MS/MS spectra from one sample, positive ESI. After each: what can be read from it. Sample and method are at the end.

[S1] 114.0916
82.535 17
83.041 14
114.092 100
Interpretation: Tentative composition C6H12NO+. A better scan would help confirm this. Observed at 264 s.

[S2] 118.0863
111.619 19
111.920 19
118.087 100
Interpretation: Tentative composition C5H12NO2+. A better scan would help confirm this. Observed at 263 s.

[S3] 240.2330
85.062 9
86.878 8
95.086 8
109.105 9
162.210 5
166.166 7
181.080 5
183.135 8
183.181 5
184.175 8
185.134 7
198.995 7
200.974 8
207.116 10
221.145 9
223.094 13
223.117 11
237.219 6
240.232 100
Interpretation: Composition C15H30NO+; not identified further. Possibly formed in the source. Observed at 284 s.

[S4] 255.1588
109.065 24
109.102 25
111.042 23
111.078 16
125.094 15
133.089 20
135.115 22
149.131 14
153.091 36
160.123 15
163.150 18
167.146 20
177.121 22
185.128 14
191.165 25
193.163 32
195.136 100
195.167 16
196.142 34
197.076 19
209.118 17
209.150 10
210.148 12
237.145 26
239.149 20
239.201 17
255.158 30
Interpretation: Tentative composition C14H23O4+. Some main peaks are unassigned, so the spectrum may be mixed. Observed at 277 s.

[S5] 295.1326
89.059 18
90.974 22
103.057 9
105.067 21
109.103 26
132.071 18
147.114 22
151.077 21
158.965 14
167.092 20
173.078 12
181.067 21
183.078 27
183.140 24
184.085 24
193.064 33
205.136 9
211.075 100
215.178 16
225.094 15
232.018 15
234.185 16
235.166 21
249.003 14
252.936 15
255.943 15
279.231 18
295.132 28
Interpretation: Tentative composition C19H19O3+. Another ion of the same compound would help confirm this. Some main peaks are unassigned, so the spectrum may be mixed. Observed at 283 s.

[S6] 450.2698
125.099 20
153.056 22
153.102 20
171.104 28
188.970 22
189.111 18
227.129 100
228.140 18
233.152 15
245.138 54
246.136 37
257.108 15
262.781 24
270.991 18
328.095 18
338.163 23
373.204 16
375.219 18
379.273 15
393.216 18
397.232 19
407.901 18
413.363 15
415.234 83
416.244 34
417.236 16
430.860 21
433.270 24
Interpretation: Composition C21H40NO9+; not identified further. A better scan would help confirm this. Observed at 266 s.

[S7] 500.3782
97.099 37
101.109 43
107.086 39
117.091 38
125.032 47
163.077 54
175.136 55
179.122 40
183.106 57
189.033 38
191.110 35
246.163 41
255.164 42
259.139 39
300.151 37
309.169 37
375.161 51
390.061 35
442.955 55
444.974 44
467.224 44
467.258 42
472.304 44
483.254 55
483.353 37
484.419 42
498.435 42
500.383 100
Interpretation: Tentative composition C24H54NO9+. Another ion of the same compound would help confirm this. Some main peaks are unassigned, so the spectrum may be mixed. Observed at 270 s.

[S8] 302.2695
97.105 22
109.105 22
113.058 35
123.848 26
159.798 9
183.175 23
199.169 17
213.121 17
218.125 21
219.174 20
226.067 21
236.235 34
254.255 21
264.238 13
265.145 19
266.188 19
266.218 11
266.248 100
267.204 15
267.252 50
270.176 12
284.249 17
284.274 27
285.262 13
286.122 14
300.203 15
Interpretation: Tentative composition C17H36NO3+. Some main peaks are unassigned, so the spectrum may be mixed. Observed at 281 s.

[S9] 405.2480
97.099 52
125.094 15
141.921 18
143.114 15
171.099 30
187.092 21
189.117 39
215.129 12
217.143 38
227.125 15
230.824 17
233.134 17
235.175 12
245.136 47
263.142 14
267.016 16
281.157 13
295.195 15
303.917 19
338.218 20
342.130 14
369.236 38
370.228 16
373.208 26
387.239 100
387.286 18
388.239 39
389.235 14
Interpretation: Tentative composition C21H35F2O5+. A better scan would help confirm this. Some main peaks are unassigned, so the spectrum may be mixed. Observed at 257 s.

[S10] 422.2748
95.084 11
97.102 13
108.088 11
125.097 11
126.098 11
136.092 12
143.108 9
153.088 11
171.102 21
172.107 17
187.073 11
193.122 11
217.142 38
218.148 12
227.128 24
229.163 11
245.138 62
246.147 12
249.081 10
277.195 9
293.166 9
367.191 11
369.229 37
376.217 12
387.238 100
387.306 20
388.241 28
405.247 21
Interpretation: Tentative composition C20H40NO8+. Observed at 256 s.
Assigned peaks: 405.247 C20H37O8+ (loss of NH3); 387.238 C20H35O7+ (loss of H2O + NH3); 369.229 C20H33O6+ (loss of 2 H2O + NH3); 245.138 C12H21O5+; 227.128 C12H19O4+; 217.142 C11H21O4+; 193.122 C12H17O2+; 171.102 C9H15O3+; 125.097 C8H13O+; 97.102 C7H13+; 95.084 C7H11+

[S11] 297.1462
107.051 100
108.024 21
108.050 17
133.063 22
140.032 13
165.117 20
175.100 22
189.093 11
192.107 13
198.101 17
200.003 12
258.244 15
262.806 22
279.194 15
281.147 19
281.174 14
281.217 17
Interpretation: Tentative composition C19H21O3+. A better scan would help confirm this. Some main peaks are unassigned, so the spectrum may be mixed. Observed at 271 s.

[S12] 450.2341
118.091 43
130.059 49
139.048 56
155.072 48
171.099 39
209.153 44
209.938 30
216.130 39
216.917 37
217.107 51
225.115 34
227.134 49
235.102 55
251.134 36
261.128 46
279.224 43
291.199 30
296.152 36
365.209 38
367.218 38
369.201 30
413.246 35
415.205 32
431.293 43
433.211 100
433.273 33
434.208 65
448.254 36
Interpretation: Composition C20H36NO10+; not identified further. A better scan would help confirm this. Some main peaks are unassigned, so the spectrum may be mixed. Observed at 255 s.

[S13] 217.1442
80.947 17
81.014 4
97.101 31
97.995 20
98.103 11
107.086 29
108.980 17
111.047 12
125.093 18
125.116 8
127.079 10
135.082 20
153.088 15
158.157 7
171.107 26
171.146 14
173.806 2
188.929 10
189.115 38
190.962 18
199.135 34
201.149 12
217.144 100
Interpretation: Tentative composition C11H21O4+. Observed at 266 s.

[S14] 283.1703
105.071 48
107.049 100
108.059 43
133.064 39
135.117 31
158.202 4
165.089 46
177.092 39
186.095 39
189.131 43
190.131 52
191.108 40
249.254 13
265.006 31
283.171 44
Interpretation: Tentative composition C19H23O2+. A better scan would help confirm this. Observed at 267 s.
Assigned peaks: 283.171 C19H23O2+ precursor; 191.108 C12H15O2+ (loss of C7H8); 177.092 C11H13O2+; 135.117 C10H15+; 133.064 C9H9O+; 107.049 C7H7O+; 105.071 C8H9+

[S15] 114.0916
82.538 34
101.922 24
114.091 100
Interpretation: Composition C6H12NO+; not identified further. A better scan would help confirm this. Observed at 259 s.

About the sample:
Sample origin: Homo sapiens
MS platform: maXis
Study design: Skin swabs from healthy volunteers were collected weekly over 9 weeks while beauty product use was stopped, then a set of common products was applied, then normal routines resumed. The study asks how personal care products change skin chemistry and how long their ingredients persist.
Time: week 6.5
Material: skin swab, Arm
Method: C18 positive ESI, maXis Q-TOF
Clinical group: healthy
Treatment: common beauty products applied
Dataset: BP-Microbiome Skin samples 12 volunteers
